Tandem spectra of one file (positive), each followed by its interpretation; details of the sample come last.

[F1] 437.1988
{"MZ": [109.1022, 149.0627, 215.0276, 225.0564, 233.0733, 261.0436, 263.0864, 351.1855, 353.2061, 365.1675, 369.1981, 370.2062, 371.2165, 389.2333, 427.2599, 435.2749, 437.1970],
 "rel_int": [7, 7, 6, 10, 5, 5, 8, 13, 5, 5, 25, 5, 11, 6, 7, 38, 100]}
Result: Ion formula probably C24H30NaO6+. A better scan would help confirm this. Retention 5.8 min.

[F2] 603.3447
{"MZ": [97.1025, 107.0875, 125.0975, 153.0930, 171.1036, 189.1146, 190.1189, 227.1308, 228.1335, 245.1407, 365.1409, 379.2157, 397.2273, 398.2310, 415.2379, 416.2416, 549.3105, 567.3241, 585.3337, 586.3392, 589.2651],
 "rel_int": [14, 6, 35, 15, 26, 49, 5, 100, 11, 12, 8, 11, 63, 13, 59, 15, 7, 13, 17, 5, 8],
 "ann": ["C7H13+", "C8H11+", "C8H13O+", "C9H13O2+", "C9H15O3+", "C9H17O4+", "", "C12H19O4+", "", "C12H21O5+", "C15H25O10+", "C21H31O6+", "C21H33O7+", "", "C21H35O8+", "", "C30H45O9+ (3 H2O lost)", "C30H47O10+ (2 H2O lost)", "C30H49O11+ (H2O lost)", "", ""]}
Result: Ion formula probably C30H51O12+. Retention 5.8 min.

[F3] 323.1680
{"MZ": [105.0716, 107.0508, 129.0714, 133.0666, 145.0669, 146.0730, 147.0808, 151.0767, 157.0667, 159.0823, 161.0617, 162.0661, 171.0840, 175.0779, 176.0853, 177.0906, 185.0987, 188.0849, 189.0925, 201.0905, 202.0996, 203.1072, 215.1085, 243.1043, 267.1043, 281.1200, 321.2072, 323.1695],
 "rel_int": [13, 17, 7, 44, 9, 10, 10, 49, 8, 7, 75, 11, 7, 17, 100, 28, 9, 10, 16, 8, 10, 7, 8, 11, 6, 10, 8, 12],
 "ann": ["C8H9+", "C7H7O+", "C10H9+", "C9H9O+", "C10H9O+", "", "C10H11O+", "C9H11O2+", "C11H9O+", "C11H11O+", "C10H9O2+", "", "", "", "", "", "", "", "C12H13O2+", "C13H13O2+", "", "C13H15O2+", "C14H15O2+", "C15H15O3+ (C6H8 lost)", "C17H15O3+ (C4H8 lost)", "C18H17O3+ (C3H6 lost)", "", ""]}
Result: Ion formula probably C21H23O3+. A better scan would help confirm this. Retention 5.9 min.

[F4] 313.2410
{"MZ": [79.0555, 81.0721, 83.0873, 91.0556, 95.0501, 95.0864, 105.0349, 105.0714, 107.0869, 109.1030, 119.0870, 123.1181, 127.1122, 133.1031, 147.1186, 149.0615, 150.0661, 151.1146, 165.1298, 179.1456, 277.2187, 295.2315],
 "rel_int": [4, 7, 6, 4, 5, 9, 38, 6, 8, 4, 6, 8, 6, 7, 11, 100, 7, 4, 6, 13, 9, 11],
 "ann": ["C6H7+", "", "C6H11+", "C7H7+", "C6H7O+", "C7H11+", "C7H5O+", "C8H9+", "C8H11+", "C8H13+", "C9H11+", "C9H15+", "C8H15O+", "C10H13+", "C11H15+", "C9H9O2+", "", "", "", "", "C18H29O2+ (2 H2O lost)", ""]}
Result: Ion formula C18H33O4+; adduct and structure open. A better scan would help confirm this. Retention 5.9 min.

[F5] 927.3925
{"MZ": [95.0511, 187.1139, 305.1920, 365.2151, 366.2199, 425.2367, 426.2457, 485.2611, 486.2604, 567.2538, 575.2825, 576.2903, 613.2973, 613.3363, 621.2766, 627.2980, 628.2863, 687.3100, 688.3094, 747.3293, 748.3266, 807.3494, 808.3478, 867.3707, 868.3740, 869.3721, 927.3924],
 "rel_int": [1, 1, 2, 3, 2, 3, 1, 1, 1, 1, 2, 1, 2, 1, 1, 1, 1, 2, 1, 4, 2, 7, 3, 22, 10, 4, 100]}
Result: Losses from the precursor: C2H4O2 to 867.3707, C6H12O6 to 747.3293. By mass alone: 95.0511 C6H7O+. Retention 5.9 min.

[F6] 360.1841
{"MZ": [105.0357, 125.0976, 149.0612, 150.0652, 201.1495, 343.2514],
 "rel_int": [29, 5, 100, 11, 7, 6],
 "ann": ["", "C8H13O+", "C9H9O2+", "", "C11H21O3+", ""]}
Result: Ion formula probably C20H26NO5+. Retention 6.0 min.

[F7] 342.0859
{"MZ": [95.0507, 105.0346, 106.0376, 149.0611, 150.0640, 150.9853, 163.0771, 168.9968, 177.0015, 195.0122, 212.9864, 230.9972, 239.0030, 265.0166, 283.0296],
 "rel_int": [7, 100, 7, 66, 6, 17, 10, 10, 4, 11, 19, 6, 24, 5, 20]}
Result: No confident match or formula. Retention 6.0 min.

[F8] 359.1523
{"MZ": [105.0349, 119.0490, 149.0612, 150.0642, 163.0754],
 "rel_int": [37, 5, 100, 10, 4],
 "ann": ["C7H5O+ benzoyl", "C8H7O+", "C9H9O2+ (piece *CCOC(=O)c1ccccc1)", "", "C10H11O2+"]}
Result: [M+H]+ of C20H22O6, probably Triethylene glycol dibenzoate, O=C(OCCOCCOCCOC(=O)c1ccccc1)c1ccccc1. Retention 6.1 min.
Ranked candidates for C20H22O6 [M+H]+: Triethylene glycol dibenzoate, O=C(OCCOCCOCCOC(=O)c1ccccc1)c1ccccc1: 89% | something else: 11%

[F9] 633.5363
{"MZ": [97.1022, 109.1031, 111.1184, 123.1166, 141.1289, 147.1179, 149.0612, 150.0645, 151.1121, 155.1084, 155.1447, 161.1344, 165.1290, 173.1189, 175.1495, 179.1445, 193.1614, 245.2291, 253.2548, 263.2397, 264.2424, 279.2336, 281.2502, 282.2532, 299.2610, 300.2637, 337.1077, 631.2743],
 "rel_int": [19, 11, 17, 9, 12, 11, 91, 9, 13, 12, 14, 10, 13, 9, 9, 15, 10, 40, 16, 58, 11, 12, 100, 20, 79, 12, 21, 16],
 "ann": ["C7H13+", "C8H13+", "C8H15+", "C9H15+", "C9H17O+", "C11H15+", "C9H9O2+", "", "C10H15O+", "C9H15O2+", "C10H19O+", "C12H17+", "C11H17O+", "C9H17O3+", "C13H19+", "C12H19O+", "", "C18H29+", "C17H33O+", "C18H31O+", "", "C18H31O2+", "C18H33O2+", "", "C18H35O3+", "", "", ""]}
Result: Ion formula probably C36H73O8+. A better scan would help confirm this. Retention 6.1 min.

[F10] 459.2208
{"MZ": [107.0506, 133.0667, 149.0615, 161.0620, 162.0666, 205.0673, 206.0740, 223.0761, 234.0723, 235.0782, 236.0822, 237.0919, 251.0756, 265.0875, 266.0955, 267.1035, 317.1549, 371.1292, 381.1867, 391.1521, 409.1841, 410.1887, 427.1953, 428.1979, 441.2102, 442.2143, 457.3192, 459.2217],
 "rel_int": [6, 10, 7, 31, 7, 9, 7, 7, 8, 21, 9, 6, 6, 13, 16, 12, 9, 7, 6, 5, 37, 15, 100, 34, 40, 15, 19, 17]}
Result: Formula candidates: C26H35O5S+, score 0.56. Under C26H35O5S+: peaks explained: 441.2102 C26H33O4S+, 427.1953 C25H31O4S+, 409.1841 C25H29O3S+, 381.1867 C24H29O2S+, 371.1292 C21H23O4S+, 317.1549 C19H25O2S+, 251.0756 C13H15O3S+, 237.0919 C16H13O2+, 223.0761 C15H11O2+, 161.0620 C7H13O2S+, 107.0506 C7H7O+. Losses from the precursor: H2O to 441.2102, CH4O to 427.1953. Retention 6.1 min.

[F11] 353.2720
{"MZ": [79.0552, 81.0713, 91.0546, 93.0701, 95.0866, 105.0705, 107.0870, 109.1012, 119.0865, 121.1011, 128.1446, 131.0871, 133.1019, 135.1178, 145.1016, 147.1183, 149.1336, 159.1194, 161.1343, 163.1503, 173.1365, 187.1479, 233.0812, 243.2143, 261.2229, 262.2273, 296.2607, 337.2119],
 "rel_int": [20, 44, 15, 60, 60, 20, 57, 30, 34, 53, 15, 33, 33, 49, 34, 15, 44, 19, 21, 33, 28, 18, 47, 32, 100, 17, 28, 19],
 "ann": ["C6H7+", "C6H9+", "C7H7+", "C7H9+", "C7H11+", "C8H9+", "C8H11+", "C8H13+", "C9H11+", "C9H13+", "", "C10H11+", "C10H13+", "C10H15+", "C11H13+", "C11H15+", "C11H17+", "", "C12H17+", "C12H19+", "", "C14H19+", "", "", "C18H29O+ (C3H8O3 lost)", "", "", ""]}
Result: Ion formula probably C21H37O4+. A better scan would help confirm this. Retention 6.2 min.

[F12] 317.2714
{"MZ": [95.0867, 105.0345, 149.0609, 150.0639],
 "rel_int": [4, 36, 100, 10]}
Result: Ion C18H37O4+, likely [M+H]+ of C18H36O4; structure open. Retention 6.3 min.

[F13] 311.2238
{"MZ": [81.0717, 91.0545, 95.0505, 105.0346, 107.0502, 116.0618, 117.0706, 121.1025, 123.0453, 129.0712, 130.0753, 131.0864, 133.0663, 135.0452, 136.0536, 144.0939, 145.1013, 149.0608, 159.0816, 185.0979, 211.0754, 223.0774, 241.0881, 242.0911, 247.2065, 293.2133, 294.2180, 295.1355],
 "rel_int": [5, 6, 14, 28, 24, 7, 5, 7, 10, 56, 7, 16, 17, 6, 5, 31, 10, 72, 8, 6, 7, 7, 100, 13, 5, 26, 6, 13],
 "ann": ["C6H9+", "C7H7+", "C6H7O+", "C7H5O+", "C7H7O+", "", "C9H9+", "C9H13+", "C7H7O2+", "C10H9+", "", "C10H11+", "C9H9O+", "C8H7O2+", "", "", "C11H13+", "C9H9O2+", "C11H11O+", "", "", "", "", "", "C17H27O+ (CH2O2 + H2O lost)", "C18H29O3+ (H2O lost)", "", ""]}
Result: Ion formula C18H31O4+; adduct and structure open. A better scan would help confirm this. Retention 6.3 min.

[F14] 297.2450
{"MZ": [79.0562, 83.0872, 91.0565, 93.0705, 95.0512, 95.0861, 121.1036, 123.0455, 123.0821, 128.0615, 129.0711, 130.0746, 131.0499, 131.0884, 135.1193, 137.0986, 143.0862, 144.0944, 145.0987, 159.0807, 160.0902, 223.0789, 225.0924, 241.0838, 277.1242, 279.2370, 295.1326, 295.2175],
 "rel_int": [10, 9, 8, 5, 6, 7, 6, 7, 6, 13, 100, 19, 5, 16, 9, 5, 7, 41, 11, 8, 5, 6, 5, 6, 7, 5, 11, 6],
 "ann": ["C6H7+", "C6H11+", "", "C7H9+", "C6H7O+", "C7H11+", "", "C7H7O2+", "C8H11O+", "", "C10H9+", "", "", "", "", "", "C11H11+", "", "", "", "", "", "", "", "", "", "", ""]}
Result: Ion formula probably C18H33O3+. A better scan would help confirm this. Retention 6.3 min.

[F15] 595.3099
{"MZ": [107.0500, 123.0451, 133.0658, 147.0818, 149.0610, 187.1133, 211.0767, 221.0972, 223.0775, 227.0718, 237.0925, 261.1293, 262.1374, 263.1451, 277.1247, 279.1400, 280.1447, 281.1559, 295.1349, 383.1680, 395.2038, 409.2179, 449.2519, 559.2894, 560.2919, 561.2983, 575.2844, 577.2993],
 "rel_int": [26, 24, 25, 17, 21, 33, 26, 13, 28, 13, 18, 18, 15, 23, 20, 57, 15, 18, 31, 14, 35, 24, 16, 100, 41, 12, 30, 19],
 "ann": ["C7H7O+", "C7H7O2+", "C9H9O+", "C10H11O+", "C9H9O2+", "C13H15O+", "C14H11O2+", "C16H13O+", "C15H11O2+", "C14H11O3+", "C16H13O2+", "C19H17O+", "", "C19H19O+", "C19H17O2+", "C19H19O2+", "", "C19H21O2+", "C19H19O3+", "C26H23O3+", "C28H27O2+", "C29H29O2+", "C32H33O2+", "C38H39O4+ (2 H2O lost)", "", "", "", "C38H41O5+ (H2O lost)"]}
Result: Ion C38H43O6+, likely [M+H]+ of C38H42O6; structure open. A better scan would help confirm this. Retention 6.3 min.

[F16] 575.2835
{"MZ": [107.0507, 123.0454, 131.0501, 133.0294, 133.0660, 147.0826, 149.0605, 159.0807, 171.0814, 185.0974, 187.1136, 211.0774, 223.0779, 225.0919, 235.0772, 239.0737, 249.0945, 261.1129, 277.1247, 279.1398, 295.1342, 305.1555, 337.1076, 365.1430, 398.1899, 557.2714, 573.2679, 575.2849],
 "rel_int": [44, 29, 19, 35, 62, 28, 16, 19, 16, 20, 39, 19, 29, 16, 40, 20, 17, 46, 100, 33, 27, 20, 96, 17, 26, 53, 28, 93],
 "ann": ["C7H7O+", "C7H7O2+", "C9H7O+", "C8H5O2+", "C9H9O+", "C10H11O+", "C9H9O2+", "C11H11O+", "C12H11O+", "C13H13O+", "C13H15O+", "C14H11O2+", "C15H11O2+", "C15H13O2+", "C16H11O2+", "", "", "C15H17O4+", "C19H17O2+", "C19H19O2+", "C19H19O3+", "C21H21O2+", "C20H17O5+", "C22H21O5+", "", "C38H37O4+ (H2O lost)", "", "C38H39O5+ (precursor)"]}
Result: Ion C38H39O5+, likely [M+H]+ of C38H38O5; structure open. A better scan would help confirm this. Retention 6.4 min.

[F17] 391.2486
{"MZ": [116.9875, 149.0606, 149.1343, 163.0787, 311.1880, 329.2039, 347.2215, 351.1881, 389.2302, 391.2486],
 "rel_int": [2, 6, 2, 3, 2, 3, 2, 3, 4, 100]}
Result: Ion formula probably C23H35O5+. A better scan would help confirm this. Retention 6.4 min.

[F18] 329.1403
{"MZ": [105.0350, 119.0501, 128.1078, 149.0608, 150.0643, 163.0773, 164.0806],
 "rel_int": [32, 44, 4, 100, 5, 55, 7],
 "ann": ["C7H5O+", "C8H7O+", "", "C9H9O2+", "", "C10H11O2+", ""]}
Result: Tentatively 2-(2-benzoyloxyethoxy)ethyl 4-methylbenzoate, Cc1ccc(C(=O)OCCOCCOC(=O)c2ccccc2)cc1 (C19H20O5, [M+H]+). Class: Benzene and substituted derivatives. Retention 6.4 min.
Ranked candidates for C19H20O5 [M+H]+: 2-(2-benzoyloxyethoxy)ethyl 4-methylbenzoate, Cc1ccc(C(=O)OCCOCCOC(=O)c2ccccc2)cc1: 61% | something else: 39%

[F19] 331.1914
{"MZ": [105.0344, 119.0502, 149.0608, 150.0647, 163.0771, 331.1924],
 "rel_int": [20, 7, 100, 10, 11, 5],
 "ann": ["C7H5O+", "C8H7O+", "C9H9O2+", "", "C10H11O2+", "C18H28NaO4+ (precursor)"]}
Result: Tentatively 2-(2-heptoxyethoxy)ethyl benzoate, CCCCCCCOCCOCCOC(=O)c1ccccc1 (C18H28O4, [M+Na]+). Retention 6.4 min.
Ranked candidates for C18H28O4 [M+Na]+: 2-(2-heptoxyethoxy)ethyl benzoate, CCCCCCCOCCOCCOC(=O)c1ccccc1: 58% | something else: 42%

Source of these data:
Organism: Homo sapiens
Instrument: maXis
Preparation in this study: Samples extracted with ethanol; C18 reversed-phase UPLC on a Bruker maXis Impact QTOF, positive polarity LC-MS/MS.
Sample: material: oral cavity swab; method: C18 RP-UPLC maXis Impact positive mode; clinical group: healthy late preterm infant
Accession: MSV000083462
